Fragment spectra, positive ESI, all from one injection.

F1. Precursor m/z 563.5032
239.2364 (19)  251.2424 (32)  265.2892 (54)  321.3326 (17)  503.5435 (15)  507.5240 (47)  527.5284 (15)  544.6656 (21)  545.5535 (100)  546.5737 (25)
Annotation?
Ion formula probably C36H67O4+. RT 48.6 min.

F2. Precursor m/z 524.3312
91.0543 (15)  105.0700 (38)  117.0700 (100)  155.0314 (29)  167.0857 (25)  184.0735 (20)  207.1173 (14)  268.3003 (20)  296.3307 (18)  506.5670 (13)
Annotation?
Ion formula probably C39H42N+. Confidence 0.51. RT 48.7 min.
Peak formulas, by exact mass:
m/z 207.1173 C16H15+
m/z 167.0857 C13H11+
m/z 117.0700 C9H9+
m/z 105.0700 C8H9+
m/z 91.0543 C7H7+

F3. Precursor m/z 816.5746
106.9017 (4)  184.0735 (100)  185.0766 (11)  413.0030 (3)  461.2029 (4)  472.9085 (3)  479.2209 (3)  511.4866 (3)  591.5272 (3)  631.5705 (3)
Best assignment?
Likely the lipid PC 36:3;O2 (C44H82NO10P, [M+H]+). Confidence 0.75. RT 48.7 min.
Peak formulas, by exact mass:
m/z 184.0735 C5H15NO4P+

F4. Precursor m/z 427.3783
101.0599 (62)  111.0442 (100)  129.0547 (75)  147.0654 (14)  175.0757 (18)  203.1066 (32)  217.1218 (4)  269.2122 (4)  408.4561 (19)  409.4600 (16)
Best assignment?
Ion C26H51O4+, likely [M+H]+ of C26H50O4; structure open. Class: Fatty Acyls. Confidence 0.96. RT 48.7 min.
Peak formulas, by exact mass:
m/z 269.2122 C16H29O3+ (C10H22O lost)
m/z 147.0654 C6H11O4+
m/z 129.0547 C6H9O3+
m/z 111.0442 C6H7O2+
m/z 101.0599 C5H9O2+
Structure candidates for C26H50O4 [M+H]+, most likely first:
bis(8-methylnonyl) hexanedioate, CC(C)CCCCCCCOC(=O)CCCCC(=O)OCCCCCCCC(C)C (0.21)
didecyl hexanedioate, CCCCCCCCCCOC(=O)CCCCC(=O)OCCCCCCCCCC (0.08)
bis(5-methyl-2-propan-2-ylhexyl) hexanedioate, CC(C)CCC(COC(=O)CCCCC(=O)OCC(CCC(C)C)C(C)C)C(C)C (0.03)
not listed (0.68)

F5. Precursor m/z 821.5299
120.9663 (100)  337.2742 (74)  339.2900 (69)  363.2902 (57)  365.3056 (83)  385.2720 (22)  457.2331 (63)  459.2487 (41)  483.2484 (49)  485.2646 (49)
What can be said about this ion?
Ion formula probably C44H79NaO10P+. Confidence 0.46. RT 48.8 min.
Peak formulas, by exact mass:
m/z 483.2484 C23H41NaO7P+
m/z 459.2487 C21H41NaO7P+
m/z 457.2331 C21H39NaO7P+
m/z 365.3056 C23H41O3+
m/z 363.2902 C23H39O3+
m/z 339.2900 C21H39O3+
m/z 337.2742 C21H37O3+

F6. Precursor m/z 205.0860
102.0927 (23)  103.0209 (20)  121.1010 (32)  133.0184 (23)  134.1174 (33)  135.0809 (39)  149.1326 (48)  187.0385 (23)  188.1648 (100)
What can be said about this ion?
Ion formula probably C12H13O3+. A better scan would help confirm this. RT 49.0 min.

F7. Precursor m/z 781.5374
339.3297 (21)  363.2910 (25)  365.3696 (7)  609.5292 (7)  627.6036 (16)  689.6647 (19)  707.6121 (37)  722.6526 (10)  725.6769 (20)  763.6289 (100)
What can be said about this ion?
Ion formula probably C44H78O9P+. Much of the strong signal is not assigned to this ion. RT 49.2 min.

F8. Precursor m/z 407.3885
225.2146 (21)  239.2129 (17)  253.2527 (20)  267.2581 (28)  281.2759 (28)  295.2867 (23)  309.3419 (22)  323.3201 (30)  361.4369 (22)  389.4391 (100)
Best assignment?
The ion is C27H51O2+. A better scan would help confirm this. Much of the strong signal is not assigned to this ion. RT 49.2 min.

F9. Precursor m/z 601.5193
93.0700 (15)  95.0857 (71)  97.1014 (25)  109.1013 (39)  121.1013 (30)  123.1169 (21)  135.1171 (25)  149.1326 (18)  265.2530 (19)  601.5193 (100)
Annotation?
Ion C39H69O4+, likely [M+H-H2O]+ of C39H70O5; structure open. Confidence 0.83. RT 49.4 min.
Peak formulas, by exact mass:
m/z 601.5193 precursor
m/z 265.2530 C18H33O+
m/z 149.1326 C11H17+
m/z 135.1171 C10H15+
m/z 123.1169 C9H15+
m/z 121.1013 C9H13+
m/z 109.1013 C8H13+
m/z 97.1014 C7H13+
m/z 95.0857 C7H11+
m/z 93.0700 C7H9+

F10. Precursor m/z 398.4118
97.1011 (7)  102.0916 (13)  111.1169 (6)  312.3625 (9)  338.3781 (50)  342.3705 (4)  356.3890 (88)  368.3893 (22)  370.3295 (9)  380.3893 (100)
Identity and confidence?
By mass alone: 111.1169 C8H15+, 102.0916 C5H12NO+, 97.1011 C7H13+. Formula: undetermined. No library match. RT 49.4 min.

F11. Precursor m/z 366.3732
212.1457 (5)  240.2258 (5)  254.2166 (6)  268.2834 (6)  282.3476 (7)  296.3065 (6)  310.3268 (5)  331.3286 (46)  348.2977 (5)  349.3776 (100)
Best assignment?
The ion is C24H48NO+. A better scan would help confirm this. Much of the strong signal is not assigned to this ion. RT 49.5 min.

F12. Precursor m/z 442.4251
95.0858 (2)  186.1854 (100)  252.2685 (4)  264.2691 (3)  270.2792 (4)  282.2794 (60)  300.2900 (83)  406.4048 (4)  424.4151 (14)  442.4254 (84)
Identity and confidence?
Likely the lipid Cer 27:0;O2 (C27H55NO3, [M+H]+). Confidence 0.75. RT 49.5 min.
Peak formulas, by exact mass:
m/z 442.4254 precursor
m/z 424.4151 C27H54NO2+ (H2O lost)
m/z 300.2900 C18H38NO2+ (C9H18O lost)
m/z 282.2794 C18H36NO+ (C9H20O2 lost)
m/z 270.2792 C17H36NO+ (C10H20O2 lost)
m/z 186.1854 C11H24NO+

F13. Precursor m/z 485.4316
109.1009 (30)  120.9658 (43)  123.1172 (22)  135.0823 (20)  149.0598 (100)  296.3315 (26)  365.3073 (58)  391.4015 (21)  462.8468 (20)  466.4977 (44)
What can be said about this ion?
By mass alone: 123.1172 C9H15+, 109.1009 C8H13+. Formula: undetermined. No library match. RT 49.6 min.

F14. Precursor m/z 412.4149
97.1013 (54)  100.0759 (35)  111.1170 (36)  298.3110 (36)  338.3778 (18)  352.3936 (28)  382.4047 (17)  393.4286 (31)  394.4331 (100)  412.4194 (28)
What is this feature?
Ion formula probably C26H54NO2+. A better scan would help confirm this. Confidence 0.79. RT 49.6 min.
Peak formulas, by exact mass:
m/z 412.4194 precursor
m/z 382.4047 C25H52NO+ (CH2O lost)
m/z 352.3936 C24H50N+ (C2H4O2 lost)
m/z 338.3778 C23H48N+ (C3H6O2 lost)
m/z 298.3110 C19H40NO+ (C7H14O lost)
m/z 111.1170 C8H15+
m/z 100.0759 C5H10NO+
m/z 97.1013 C7H13+

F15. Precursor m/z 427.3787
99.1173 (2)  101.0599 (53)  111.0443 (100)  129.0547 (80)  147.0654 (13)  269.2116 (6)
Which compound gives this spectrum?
Ion C26H51O4+, likely [M+H]+ of C26H50O4; structure open. Class: Fatty Acyls. Confidence 0.99. RT 49.7 min.
Peak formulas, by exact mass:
m/z 269.2116 C16H29O3+ (C10H22O lost)
m/z 147.0654 C6H11O4+
m/z 129.0547 C6H9O3+
m/z 111.0443 C6H7O2+
m/z 101.0599 C5H9O2+
Structure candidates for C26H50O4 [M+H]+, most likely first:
bis(8-methylnonyl) hexanedioate, CC(C)CCCCCCCOC(=O)CCCCC(=O)OCCCCCCCC(C)C (0.21)
didecyl hexanedioate, CCCCCCCCCCOC(=O)CCCCC(=O)OCCCCCCCCCC (0.08)
bis(5-methyl-2-propan-2-ylhexyl) hexanedioate, CC(C)CCC(COC(=O)CCCCC(=O)OCC(CCC(C)C)C(C)C)C(C)C (0.03)
not listed (0.68)

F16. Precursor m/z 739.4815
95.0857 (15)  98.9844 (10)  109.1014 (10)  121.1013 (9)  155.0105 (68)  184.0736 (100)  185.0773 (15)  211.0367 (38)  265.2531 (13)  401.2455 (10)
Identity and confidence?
By mass alone: 121.1013 C9H13+, 109.1014 C8H13+, 95.0857 C7H11+. Formula: undetermined. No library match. RT 49.8 min.

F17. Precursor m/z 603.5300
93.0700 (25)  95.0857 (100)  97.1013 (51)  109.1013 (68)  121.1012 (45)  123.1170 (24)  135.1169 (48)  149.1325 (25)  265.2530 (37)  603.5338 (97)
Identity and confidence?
By mass alone: 149.1325 C11H17+, 135.1169 C10H15+, 123.1170 C9H15+, 121.1012 C9H13+, 109.1013 C8H13+, 97.1013 C7H13+, 95.0857 C7H11+, 93.0700 C7H9+. Formula: undetermined. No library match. RT 50.0 min.

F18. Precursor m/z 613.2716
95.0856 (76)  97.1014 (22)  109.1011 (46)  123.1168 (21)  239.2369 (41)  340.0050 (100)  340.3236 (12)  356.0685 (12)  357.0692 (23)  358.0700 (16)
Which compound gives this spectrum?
By mass alone: 123.1168 C9H15+, 109.1011 C8H13+, 97.1014 C7H13+, 95.0856 C7H11+. Formula: undetermined. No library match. RT 50.1 min.

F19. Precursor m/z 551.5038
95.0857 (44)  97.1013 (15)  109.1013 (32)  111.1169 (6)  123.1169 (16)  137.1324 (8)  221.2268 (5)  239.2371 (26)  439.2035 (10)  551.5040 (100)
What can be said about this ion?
The ion is C35H67O4+. Class: Glycerolipids. Confidence 1.00. RT 50.1 min.
Peak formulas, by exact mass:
m/z 551.5040 precursor
m/z 239.2371 C16H31O+
m/z 221.2268 C16H29+
m/z 137.1324 C10H17+
m/z 123.1169 C9H15+
m/z 111.1169 C8H15+
m/z 109.1013 C8H13+
m/z 97.1013 C7H13+
m/z 95.0857 C7H11+

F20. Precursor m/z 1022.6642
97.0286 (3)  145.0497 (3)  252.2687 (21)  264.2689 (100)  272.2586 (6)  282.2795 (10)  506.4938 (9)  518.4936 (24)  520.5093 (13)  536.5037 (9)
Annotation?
Ion C52H96NO18+, likely [M+H]+ of C52H95NO18; structure open. Confidence 0.91. RT 50.3 min.
Peak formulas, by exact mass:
m/z 518.4936 C34H64NO2+
m/z 506.4938 C33H64NO2+
m/z 282.2795 C18H36NO+
m/z 272.2586 C16H34NO2+
m/z 264.2689 C18H34N+
m/z 252.2687 C17H34N+
Structure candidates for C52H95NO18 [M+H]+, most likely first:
CCCCCCC=CCCCCCCCC(=O)NC(COC1OC(CO)C(OC2OC(CO)C(OC3OC(CO)C(O)C(O)C3O)C(O)C2O)C(O)C1O)C(O)C=CCCCCCCCCCCCCC (0.30)
iGb3Cer d18:1/16:1, CCCCCCC=CCCCCCCCC(=O)NC(COC1OC(CO)C(OC2OC(CO)C(O)C(OC3OC(CO)C(O)C(O)C3O)C2O)C(O)C1O)C(O)C=CCCCCCCCCCCCCC (0.17)
not listed (0.53)

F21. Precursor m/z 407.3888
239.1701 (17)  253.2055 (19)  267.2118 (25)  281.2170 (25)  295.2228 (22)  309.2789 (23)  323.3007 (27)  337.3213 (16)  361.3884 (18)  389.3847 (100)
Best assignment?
Ion formula probably C27H51O2+. Much of the strong signal is not assigned to this ion. RT 50.3 min.

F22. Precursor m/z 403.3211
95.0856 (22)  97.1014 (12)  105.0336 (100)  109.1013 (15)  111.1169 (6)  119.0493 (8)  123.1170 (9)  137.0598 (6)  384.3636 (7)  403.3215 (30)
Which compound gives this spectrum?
Ion C26H43O3+, likely [M+H]+ of C26H42O3; structure open. Confidence 0.86. RT 50.3 min.
Peak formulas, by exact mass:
m/z 403.3215 precursor
m/z 137.0598 C8H9O2+
m/z 123.1170 C9H15+
m/z 119.0493 C8H7O+
m/z 111.1169 C8H15+
m/z 109.1013 C8H13+
m/z 105.0336 C7H5O+
m/z 97.1014 C7H13+
m/z 95.0856 C7H11+
Structure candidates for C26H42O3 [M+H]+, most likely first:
phenacyl octadecanoate, CCCCCCCCCCCCCCCCCC(=O)OCC(=O)c1ccccc1 (0.39)
2-(4-hydroxyphenyl)ethenyl octadecanoate, CCCCCCCCCCCCCCCCCC(=O)OC=Cc1ccc(O)cc1 (0.05)
not listed (0.56)

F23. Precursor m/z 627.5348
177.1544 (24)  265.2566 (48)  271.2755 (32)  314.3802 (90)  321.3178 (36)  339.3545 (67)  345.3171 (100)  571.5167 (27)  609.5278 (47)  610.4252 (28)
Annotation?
Ion formula probably C41H71O4+. RT 50.3 min.

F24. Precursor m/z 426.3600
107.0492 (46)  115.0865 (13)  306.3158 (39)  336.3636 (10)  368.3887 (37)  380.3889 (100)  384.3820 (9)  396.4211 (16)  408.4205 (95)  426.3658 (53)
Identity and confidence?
By mass alone: 115.0865 C5H11N2O+, 107.0492 C7H7O+. Formula: undetermined. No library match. RT 50.3 min.

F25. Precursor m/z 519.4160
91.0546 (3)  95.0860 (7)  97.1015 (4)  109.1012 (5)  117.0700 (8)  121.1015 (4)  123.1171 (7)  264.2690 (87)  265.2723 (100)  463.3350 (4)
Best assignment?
By mass alone: 123.1171 C9H15+, 117.0700 C9H9+, 109.1012 C8H13+, 95.0860 C7H11+. Formula: undetermined. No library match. RT 50.4 min.

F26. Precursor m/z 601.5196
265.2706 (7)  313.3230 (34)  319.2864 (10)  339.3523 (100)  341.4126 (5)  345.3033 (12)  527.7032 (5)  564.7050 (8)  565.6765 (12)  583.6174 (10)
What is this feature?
The ion is C39H69O4+. A better scan would help confirm this. Much of the strong signal is not assigned to this ion. RT 50.4 min.

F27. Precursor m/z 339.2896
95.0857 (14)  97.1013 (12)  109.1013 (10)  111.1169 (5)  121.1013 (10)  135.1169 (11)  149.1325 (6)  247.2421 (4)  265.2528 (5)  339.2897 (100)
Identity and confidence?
Ion C21H39O3+, likely [M+H-H2O]+ of C21H40O4; structure open. Confidence 0.84. RT 50.5 min.
Peak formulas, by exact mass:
m/z 339.2897 precursor
m/z 265.2528 C18H33O+ (C3H6O2 lost)
m/z 247.2421 C18H31+ (C3H8O3 lost)
m/z 149.1325 C11H17+ (C10H22O3 lost)
m/z 135.1169 C10H15+
m/z 121.1013 C9H13+
m/z 111.1169 C8H15+
m/z 109.1013 C8H13+
m/z 97.1013 C7H13+
m/z 95.0857 C7H11+

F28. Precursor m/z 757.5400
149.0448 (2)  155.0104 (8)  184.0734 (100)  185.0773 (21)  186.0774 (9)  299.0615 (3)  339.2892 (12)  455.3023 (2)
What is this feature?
Tentative formulas, best first: C41H79N2O6P2+, score 0.18. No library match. RT 50.8 min.

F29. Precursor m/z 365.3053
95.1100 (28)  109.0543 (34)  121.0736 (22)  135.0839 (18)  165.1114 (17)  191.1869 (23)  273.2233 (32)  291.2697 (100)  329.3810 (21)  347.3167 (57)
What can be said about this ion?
Ion formula probably C23H41O3+. RT 51.0 min.

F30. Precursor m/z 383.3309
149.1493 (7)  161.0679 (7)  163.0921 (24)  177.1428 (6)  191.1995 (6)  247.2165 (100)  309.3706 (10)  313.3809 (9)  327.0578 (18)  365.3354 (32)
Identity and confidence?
The ion is C27H43O+. A better scan would help confirm this. RT 51.1 min.

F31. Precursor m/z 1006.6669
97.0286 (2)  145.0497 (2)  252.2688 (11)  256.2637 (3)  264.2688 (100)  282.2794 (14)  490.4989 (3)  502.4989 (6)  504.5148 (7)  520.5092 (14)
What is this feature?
Tentatively iGb3Cer d18:1/16:0, CCCCCCCCCCCCCC=CC(O)C(COC1OC(CO)C(OC2OC(CO)C(O)C(OC3OC(CO)C(O)C(O)C3O)C2O)C(O)C1O)NC(=O)CCCCCCCCCCCCCCC or a related isomer (C52H97NO18, [M+H-H2O]+). Class: Sphingolipids. Confidence 0.53. RT 51.1 min.
Peak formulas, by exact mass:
m/z 504.5148 C34H66NO+
m/z 502.4989 C34H64NO+
m/z 282.2794 C18H36NO+
m/z 264.2688 C18H34N+
m/z 252.2688 C17H34N+
Structure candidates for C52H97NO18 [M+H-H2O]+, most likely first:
CCCCCCCCCCCCCC=CC(O)C(COC1OC(CO)C(OC2OC(CO)C(OC3OC(CO)C(O)C(O)C3O)C(O)C2O)C(O)C1O)NC(=O)CCCCCCCCCCCCCCC (0.24)
iGb3Cer d18:1/16:0, CCCCCCCCCCCCCC=CC(O)C(COC1OC(CO)C(OC2OC(CO)C(O)C(OC3OC(CO)C(O)C(O)C3O)C2O)C(O)C1O)NC(=O)CCCCCCCCCCCCCCC (0.06)
CCCCCCCCCCCCCC=CC(O)C(COC1OC(COC2OC(COC3OC(CO)C(O)C(O)C3O)C(O)C(O)C2O)C(O)C(O)C1O)NC(=O)CCCCCCCCCCCCCCC (0.04)
not listed (0.66)

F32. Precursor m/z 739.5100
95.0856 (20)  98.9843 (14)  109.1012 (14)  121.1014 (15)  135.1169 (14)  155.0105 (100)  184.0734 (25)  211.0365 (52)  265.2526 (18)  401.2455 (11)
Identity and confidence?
By mass alone: 135.1169 C10H15+, 121.1014 C9H13+, 109.1012 C8H13+, 95.0856 C7H11+. Formula: undetermined. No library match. RT 51.3 min.

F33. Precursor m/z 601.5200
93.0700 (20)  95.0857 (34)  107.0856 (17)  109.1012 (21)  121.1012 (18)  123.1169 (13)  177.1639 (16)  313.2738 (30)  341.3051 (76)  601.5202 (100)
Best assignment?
Ion formula probably C39H69O4+. RT 51.4 min.
Peak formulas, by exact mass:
m/z 601.5202 precursor
m/z 341.3051 C21H41O3+
m/z 313.2738 C19H37O3+
m/z 177.1639 C13H21+
m/z 123.1169 C9H15+
m/z 121.1012 C9H13+
m/z 109.1012 C8H13+
m/z 107.0856 C8H11+
m/z 95.0857 C7H11+
m/z 93.0700 C7H9+

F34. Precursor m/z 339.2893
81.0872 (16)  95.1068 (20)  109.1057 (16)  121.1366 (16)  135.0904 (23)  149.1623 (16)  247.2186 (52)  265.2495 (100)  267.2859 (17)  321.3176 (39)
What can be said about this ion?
Ion formula probably C21H39O3+. Much of the strong signal is not assigned to this ion. RT 51.5 min.

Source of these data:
Sample origin: Homo sapiens
Acquired on: LTQ Orbitrap Velos
Study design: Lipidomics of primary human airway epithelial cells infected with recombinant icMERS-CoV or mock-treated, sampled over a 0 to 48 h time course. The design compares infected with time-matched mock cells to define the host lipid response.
Material: primary human airway epithelial cells
Treatment: mock infection
Extract: MPLEx chloroform/methanol, lipid phase
Method: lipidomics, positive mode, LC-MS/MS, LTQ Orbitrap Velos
Time: 36 h
Title: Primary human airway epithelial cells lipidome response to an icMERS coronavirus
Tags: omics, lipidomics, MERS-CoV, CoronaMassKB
